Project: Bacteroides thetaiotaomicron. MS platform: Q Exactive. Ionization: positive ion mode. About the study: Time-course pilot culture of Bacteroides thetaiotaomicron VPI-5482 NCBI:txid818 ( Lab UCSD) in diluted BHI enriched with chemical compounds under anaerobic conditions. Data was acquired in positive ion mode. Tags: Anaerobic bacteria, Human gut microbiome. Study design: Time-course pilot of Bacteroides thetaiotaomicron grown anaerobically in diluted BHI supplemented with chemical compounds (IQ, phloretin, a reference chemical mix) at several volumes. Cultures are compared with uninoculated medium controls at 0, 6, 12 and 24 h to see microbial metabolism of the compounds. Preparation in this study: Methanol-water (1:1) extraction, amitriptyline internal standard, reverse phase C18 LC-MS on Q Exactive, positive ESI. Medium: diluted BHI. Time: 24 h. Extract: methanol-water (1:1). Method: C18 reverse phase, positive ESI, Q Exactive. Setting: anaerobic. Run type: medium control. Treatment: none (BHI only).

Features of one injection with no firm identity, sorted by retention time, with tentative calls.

{"spectrum_id": 1, "retention_time_s": 192, "selected_ion_mz": 366.2031, "z": "1+", "masses": [173.129, 70.066, 201.124, 72.081, 136.076, 86.097, 207.113, 101.071, 128.107, 120.081, 129.103, 74.060, 116.071, 166.087, 84.081, 84.045, 110.072, 157.134], "heights": [100, 32, 30, 24, 23, 19, 16, 13, 13, 11, 11, 9, 9, 8, 6, 6, 5, 4], "annotation": ["C8H17N2O2+", "C4H8N+", "C9H17N2O3+", "C4H10N+", "C8H10NO+", "C5H12N+", "C11H15N2O2+", "C4H9N2O+", "C7H14NO+", "C8H10N+", "C6H13N2O+", "C3H8NO+", "C5H10NO2+", "C9H12NO2+", "C5H10N+", "C4H6NO+", "C5H8N3+", "C8H17N2O+"]}
Call: Tentatively Thr-Val-Phe, CC(C)C(NC(=O)C(N)C(C)O)C(=O)NC(Cc1ccccc1)C(=O)O or a related isomer (C18H27N3O5, [M+H]+).
Possible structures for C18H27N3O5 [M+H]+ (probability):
Thr-Val-Phe, CC(C)C(NC(=O)C(N)C(C)O)C(=O)NC(Cc1ccccc1)C(=O)O, p=60%
Val-Thr-Phe, CC(C)C(N)C(=O)NC(C(=O)NC(Cc1ccccc1)C(=O)O)C(C)O, p=3%
something else, p=37%

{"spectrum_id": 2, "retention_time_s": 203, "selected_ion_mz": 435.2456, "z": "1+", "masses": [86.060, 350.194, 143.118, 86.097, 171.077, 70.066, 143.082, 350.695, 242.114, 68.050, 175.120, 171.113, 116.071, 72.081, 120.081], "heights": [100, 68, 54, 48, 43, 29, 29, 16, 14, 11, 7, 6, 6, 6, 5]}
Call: Formula candidates: C18H35N4O8+, score 0.15. Low-mass fragments fit 171.077 C7H11N2O3+, 143.118 C7H15N2O+, 143.082 C6H11N2O2+, 116.071 C5H10NO2+, 86.097 C5H12N+, 86.060 C4H8NO+, 72.081 C4H10N+, 70.066 C4H8N+, 68.050 C4H6N+. Often a marker: 86.097 (leucine or isoleucine immonium), 70.066 (proline immonium); isomers are possible.

{"spectrum_id": 3, "retention_time_s": 225, "selected_ion_mz": 461.2422, "z": "1+", "masses": [229.155, 70.066, 157.097, 205.101, 110.072, 251.151, 223.156], "heights": [100, 70, 23, 10, 8, 5, 4], "annotation": ["C11H21N2O3+", "C4H8N+", "C7H13N2O2+", "", "C5H8N3+", "", "C11H19N4O+"]}
Call: Ion formula C20H37N4O6S+; adduct and structure open. This scan alone may not settle the call.

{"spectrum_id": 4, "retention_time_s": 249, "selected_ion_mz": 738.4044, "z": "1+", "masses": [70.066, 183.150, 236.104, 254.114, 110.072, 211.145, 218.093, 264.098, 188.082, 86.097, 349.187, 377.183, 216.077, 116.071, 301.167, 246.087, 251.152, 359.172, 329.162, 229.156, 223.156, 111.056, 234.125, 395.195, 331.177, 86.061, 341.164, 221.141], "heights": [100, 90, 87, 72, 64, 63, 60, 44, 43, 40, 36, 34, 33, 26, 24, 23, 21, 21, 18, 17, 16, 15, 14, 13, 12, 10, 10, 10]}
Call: Low-mass fragments fit 116.071 C5H10NO2+, 111.056 C5H7N2O+, 86.097 C5H12N+, 86.061 C4H8NO+, 70.066 C4H8N+. Often a marker: 86.097 (leucine or isoleucine immonium), 70.066 (proline immonium); isomers are possible.

{"spectrum_id": 5, "retention_time_s": 256, "selected_ion_mz": 576.3546, "z": "1+", "masses": [70.066, 183.150, 110.071, 211.145, 251.151, 223.156, 116.071, 178.134, 326.208, 86.097, 229.155, 138.066, 206.129, 72.081, 120.081, 84.081, 234.124, 576.353, 461.288], "heights": [100, 94, 93, 83, 82, 81, 38, 25, 25, 23, 15, 10, 8, 8, 6, 6, 4, 4, 4], "annotation": ["C4H8N+", "C10H19N2O+", "C5H8N3+", "C11H19N2O2+", "", "C11H19N4O+", "C5H10NO2+", "C10H16N3+", "", "C5H12N+", "C11H21N2O3+", "C6H8N3O+", "C11H16N3O+", "C4H10N+", "C8H10N+", "C5H10N+", "C12H16N3O2+", "C28H46N7O6+ (precursor)", "C23H37N6O4+"]}
Call: C28H46N7O6+; most likely C28H45N7O6 as [M+H]+. No structure assigned. This scan alone may not settle the call.
Possible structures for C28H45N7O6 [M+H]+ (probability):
CC(C)CC(NC(=O)C1CCCN1C(=O)C(CC(C)C)NC(=O)C(N)Cc1cnc[nH]1)C(=O)N1CCCC1C(=O)O, p=24%
CC(C)CC(N)C(=O)NC(Cc1cnc[nH]1)C(=O)N1CCCC1C(=O)NC(CC(C)C)C(=O)N1CCCC1C(=O)O (in silico), p=3%
something else, p=73%

{"spectrum_id": 6, "retention_time_s": 282, "selected_ion_mz": 477.2689, "z": "1+", "masses": [70.066, 86.097, 171.113, 199.108, 364.188, 183.150, 166.087, 267.134, 120.081, 211.145, 74.061, 249.124, 477.272, 72.081, 98.060], "heights": [100, 28, 22, 19, 19, 15, 14, 13, 12, 11, 7, 7, 6, 5, 4], "annotation": ["C4H8N+", "C5H12N+", "C8H15N2O2+", "C9H15N2O3+", "C18H26N3O5+", "C10H19N2O+", "C9H12NO2+", "C13H19N2O4+", "C8H10N+", "C11H19N2O2+", "C3H8NO+", "C13H17N2O3+", "C24H37N4O6+ (precursor)", "C4H10N+", "C5H8NO+"]}
Call: C24H37N4O6+; most likely C24H36N4O6 as [M+H]+. No structure assigned. Class: Polypeptides. This scan alone may not settle the call.
Possible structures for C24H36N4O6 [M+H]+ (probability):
CCC(C)C(N)C(=O)N1CCCC1C(=O)NC(C(=O)NC(Cc1ccccc1)C(=O)O)C(C)O (in silico), p=19%
something else, p=81%

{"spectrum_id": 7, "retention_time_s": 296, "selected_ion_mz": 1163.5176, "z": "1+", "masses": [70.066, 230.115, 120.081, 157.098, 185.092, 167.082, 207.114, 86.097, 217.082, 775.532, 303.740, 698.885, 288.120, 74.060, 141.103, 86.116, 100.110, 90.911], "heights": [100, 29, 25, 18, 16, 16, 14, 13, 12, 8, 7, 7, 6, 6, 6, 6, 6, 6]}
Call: Low-mass fragments fit 167.082 C8H11N2O2+, 157.098 C7H13N2O2+, 141.103 C7H13N2O+, 120.081 C8H10N+, 86.097 C5H12N+, 74.060 C3H8NO+, 70.066 C4H8N+. Often a marker: 120.081 (phenylalanine immonium), 70.066 (proline immonium); isomers are possible.

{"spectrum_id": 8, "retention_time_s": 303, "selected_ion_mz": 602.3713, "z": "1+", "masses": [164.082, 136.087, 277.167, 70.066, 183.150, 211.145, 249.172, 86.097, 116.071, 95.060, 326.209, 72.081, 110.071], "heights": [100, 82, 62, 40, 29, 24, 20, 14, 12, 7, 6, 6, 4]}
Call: Low-mass fragments fit 136.087 C7H10N3+, 116.071 C5H10NO2+, 95.060 C5H7N2+, 86.097 C5H12N+, 72.081 C4H10N+, 70.066 C4H8N+. Often a marker: 70.066 (proline immonium); isomers are possible.

{"spectrum_id": 9, "retention_time_s": 338, "selected_ion_mz": 871.4679, "z": "1+", "masses": [70.066, 215.139, 86.097, 155.082, 320.160, 72.081, 226.119, 216.143, 593.583, 228.136, 183.149, 71.069, 235.085, 169.134, 109.943, 510.495, 89.960], "heights": [100, 42, 34, 24, 15, 12, 11, 8, 8, 7, 7, 7, 7, 6, 6, 6, 5], "annotation": ["C4H8N+", "C10H19N2O3+", "C5H12N+", "C7H11N2O2+", "C16H22N3O4+", "C4H10N+", "C10H16N3O3+", "", "", "C10H18N3O3+", "C10H19N2O+", "", "", "C9H17N2O+", "", "", ""]}
Call: Best ion formula, uncertain: C41H63N10O11+. Another ion of the same compound would help confirm this.

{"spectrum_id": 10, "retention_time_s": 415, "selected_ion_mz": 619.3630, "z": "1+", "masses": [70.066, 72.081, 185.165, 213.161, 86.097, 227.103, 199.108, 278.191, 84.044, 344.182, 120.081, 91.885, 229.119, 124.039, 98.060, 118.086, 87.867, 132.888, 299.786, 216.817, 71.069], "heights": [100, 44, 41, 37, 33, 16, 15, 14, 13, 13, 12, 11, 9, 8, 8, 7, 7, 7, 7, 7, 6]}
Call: Low-mass fragments fit 120.081 C8H10N+, 118.086 C5H12NO2+, 98.060 C5H8NO+, 86.097 C5H12N+, 84.044 C4H6NO+, 72.081 C4H10N+, 70.066 C4H8N+. Often a marker: 86.097 (leucine or isoleucine immonium), 70.066 (proline immonium); isomers are possible.

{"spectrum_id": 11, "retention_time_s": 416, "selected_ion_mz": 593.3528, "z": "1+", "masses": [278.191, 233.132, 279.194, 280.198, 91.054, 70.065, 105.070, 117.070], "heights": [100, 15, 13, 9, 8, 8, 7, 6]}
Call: Low-mass fragments fit 117.070 C9H9+, 105.070 C8H9+, 91.054 C7H7+, 70.065 C4H8N+.

{"spectrum_id": 12, "retention_time_s": 634, "selected_ion_mz": 155.0818, "z": "1+", "masses": [155.082, 127.087, 70.066, 113.964, 98.060, 82.065, 99.092, 72.937, 131.974, 90.948, 85.040, 91.001, 86.097, 81.070], "heights": [100, 16, 15, 7, 5, 5, 4, 3, 1, 1, 1, 1, 1, 1], "annotation": ["C7H11N2O2+ (precursor)", "C6H11N2O+", "C4H8N+", "", "C5H8NO+", "C5H8N+", "C5H11N2+", "", "", "", "C3H5N2O+", "", "", "C6H9+"]}
Call: [M+H]+ of C7H10N2O2; probably Cyclo-prolylglycine, O=C1NCC(=O)N2CCCC12 or a near isomer.
Possible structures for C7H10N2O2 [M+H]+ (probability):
Cyclo-prolylglycine, O=C1NCC(=O)N2CCCC12, p=44%
something else, p=56%
